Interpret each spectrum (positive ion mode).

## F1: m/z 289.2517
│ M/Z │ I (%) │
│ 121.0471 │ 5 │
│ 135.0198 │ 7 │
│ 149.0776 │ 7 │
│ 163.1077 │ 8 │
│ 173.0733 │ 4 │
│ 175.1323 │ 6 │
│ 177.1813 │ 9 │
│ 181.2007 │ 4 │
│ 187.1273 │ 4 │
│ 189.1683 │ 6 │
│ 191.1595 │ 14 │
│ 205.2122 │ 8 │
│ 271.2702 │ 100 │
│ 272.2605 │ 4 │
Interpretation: Composition C20H33O+; not identified further. A better scan would help confirm this. Much of the strong signal is not assigned to this ion. Eluted at 23.4 min.

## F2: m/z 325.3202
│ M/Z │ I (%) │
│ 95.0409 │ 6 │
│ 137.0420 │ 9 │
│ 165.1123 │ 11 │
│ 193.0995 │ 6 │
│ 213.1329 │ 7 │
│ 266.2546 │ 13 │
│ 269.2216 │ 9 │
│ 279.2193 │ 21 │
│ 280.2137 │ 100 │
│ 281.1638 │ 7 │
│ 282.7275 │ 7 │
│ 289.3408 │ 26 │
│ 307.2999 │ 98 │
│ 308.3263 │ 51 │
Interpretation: Best ion formula, uncertain: C20H41N2O+. A better scan would help confirm this. Much of the strong signal is not assigned to this ion. Eluted at 23.4 min.

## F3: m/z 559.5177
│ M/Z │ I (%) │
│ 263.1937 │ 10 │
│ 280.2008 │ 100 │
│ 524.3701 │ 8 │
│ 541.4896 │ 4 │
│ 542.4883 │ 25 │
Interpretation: Composition C36H67N2O2+; not identified further. A better scan would help confirm this. Much of the strong signal is not assigned to this ion. Eluted at 23.4 min.

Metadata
Organism: Homo sapiens
Mass spectrometer: LTQ Orbitrap Velos
Study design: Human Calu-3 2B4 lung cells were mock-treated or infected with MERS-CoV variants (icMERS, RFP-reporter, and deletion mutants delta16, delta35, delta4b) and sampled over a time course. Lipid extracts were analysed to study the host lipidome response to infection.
Method: lipidomics, positive mode
Treatment: MERS-CoV delta35 mutant infection
Time: 12 hours
Material: Calu-3 2B4 cells
Study: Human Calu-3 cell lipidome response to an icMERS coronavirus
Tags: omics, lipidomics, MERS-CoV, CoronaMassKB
